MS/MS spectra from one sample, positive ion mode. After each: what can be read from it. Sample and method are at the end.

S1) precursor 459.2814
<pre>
87.045; 93 "C4H7O2+",
89.061; 1000 "C4H9O2+",
133.087; 933 "C6H13O3+",
177.114; 158 "C8H17O4+",
181.055; 128,
215.062; 175,
217.079; 101,
227.129; 260 "C12H19O4+",
233.074; 280,
235.088; 219,
243.094; 83,
253.106; 110,
253.144; 316,
255.125; 115,
297.108; 102,
357.160; 96,
457.212; 84,
457.253; 117
</pre>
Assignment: Likely decaethylene glycol, OCCOCCOCCOCCOCCOCCOCCOCCOCCOCCO (C20H42O11, [M+H]+). A better scan would help confirm this. Elutes at 3.1 min.
Structure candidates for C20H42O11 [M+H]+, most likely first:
- 0.78 decaethylene glycol, OCCOCCOCCOCCOCCOCCOCCOCCOCCOCCO
- 0.22 not listed

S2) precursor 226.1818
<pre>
70.065; 121 "C4H8N+ (C9H16O2 lost)",
84.960; 80,
87.045; 175 "C4H7O2+ (C9H17N lost)",
95.061; 94,
98.061; 1000 "C5H8NO+ (C8H16O lost)",
99.063; 77,
105.072; 90,
116.072; 400 "C5H10NO2+ (C8H14 lost)",
121.028; 169,
123.081; 133 "C8H11O+ (C5H13NO lost)",
156.976; 168,
165.139; 101,
174.987; 482,
179.004; 81,
184.971; 352,
203.031; 104,
207.152; 150,
226.183; 284 "precursor"
</pre>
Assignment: Ion C13H24NO2+, likely [M+H]+ of C13H23NO2; structure open. A better scan would help confirm this. Elutes at 3.2 min.
Structure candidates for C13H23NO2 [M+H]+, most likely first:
- 0.10 CC(C)(C)C1=CCN(CCCC(=O)O)CC1 (in silico)
- 0.90 not listed

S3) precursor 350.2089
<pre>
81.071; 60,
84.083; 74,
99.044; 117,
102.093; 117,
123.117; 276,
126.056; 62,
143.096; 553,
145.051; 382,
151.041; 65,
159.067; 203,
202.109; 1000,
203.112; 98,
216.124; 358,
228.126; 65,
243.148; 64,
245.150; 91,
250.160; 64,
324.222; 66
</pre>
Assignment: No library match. Ranked ion formulas (unconfirmed): C16H33NO5P+ (score 0.32, explains 89%); C18H28N3O4+ (score 0.19, explains 89%). Low-mass fragments fit 84.083 C5H10N+, 81.071 C6H9+. Elutes at 3.2 min.

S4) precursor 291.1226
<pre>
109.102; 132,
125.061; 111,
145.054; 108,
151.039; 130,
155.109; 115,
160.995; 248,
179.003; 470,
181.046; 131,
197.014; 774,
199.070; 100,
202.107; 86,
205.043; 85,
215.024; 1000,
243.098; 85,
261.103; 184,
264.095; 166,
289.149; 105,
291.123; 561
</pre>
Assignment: Best ion formula, uncertain: C14H20NaO5+. A better scan would help confirm this. Much of the strong signal is not assigned to this ion. Elutes at 3.2 min.

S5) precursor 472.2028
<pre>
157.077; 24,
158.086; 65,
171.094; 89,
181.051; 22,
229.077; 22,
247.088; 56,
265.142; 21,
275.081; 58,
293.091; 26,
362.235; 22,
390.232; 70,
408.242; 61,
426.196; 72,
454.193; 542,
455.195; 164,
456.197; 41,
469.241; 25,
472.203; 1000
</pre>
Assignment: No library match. Ranked ion formulas (unconfirmed): C22H36NO6P2+ (score 0.30, explains 89%). Losses from the precursor: H2O to 454.193, CH2O2 to 426.196. Elutes at 3.2 min.

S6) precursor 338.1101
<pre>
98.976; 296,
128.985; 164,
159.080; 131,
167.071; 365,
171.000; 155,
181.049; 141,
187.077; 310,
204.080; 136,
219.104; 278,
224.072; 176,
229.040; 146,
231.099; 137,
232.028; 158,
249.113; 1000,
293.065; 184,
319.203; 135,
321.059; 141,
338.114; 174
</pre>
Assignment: Probably not a sample metabolite as such: calcium adduct ion, CaC12H26O6S+. Elutes at 3.2 min.

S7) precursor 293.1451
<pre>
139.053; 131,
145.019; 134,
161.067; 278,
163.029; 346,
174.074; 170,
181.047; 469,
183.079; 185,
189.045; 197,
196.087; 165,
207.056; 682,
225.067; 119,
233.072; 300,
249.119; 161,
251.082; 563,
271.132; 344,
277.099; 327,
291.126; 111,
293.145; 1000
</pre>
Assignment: Probably not a sample metabolite as such: calcium adduct ion, CaC10H27N3O2S+. Elutes at 3.3 min.

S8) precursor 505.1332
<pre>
162.029; 106,
181.052; 214 "C9H9O4+",
220.036; 42,
245.072; 58,
261.113; 62,
262.148; 49,
263.083; 67,
265.144; 224,
267.158; 595,
268.160; 64,
289.104; 40 "C14H18NaO5+",
301.099; 100,
319.104; 135,
365.086; 72,
428.852; 39,
459.216; 44,
503.236; 47,
505.135; 1000 "precursor"
</pre>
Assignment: Best ion formula, uncertain: C22H26NaO12+. A better scan would help confirm this. Elutes at 3.3 min.
Structure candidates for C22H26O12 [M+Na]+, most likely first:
- 0.07 4-Hydroxy-2-methoxyphenol 1-O-(6-O-syringoyl)glucoside, COc1cc(O)ccc1OC1OC(COC(=O)c2cc(OC)c(O)c(OC)c2)C(O)C(O)C1O
- 0.06 COc1cc(OC2OC(COC(=O)c3cc(OC)c(O)c(OC)c3)C(O)C(O)C2O)ccc1O
- 0.87 not listed

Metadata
Species: Homo sapiens
Mass spectrometer: impact
Material: feces
Method: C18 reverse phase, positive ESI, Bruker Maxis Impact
Extract: methanol-water (1:1)
Clinical group: type 1 diabetes
Title: SEED Grants - - Fecal
Repository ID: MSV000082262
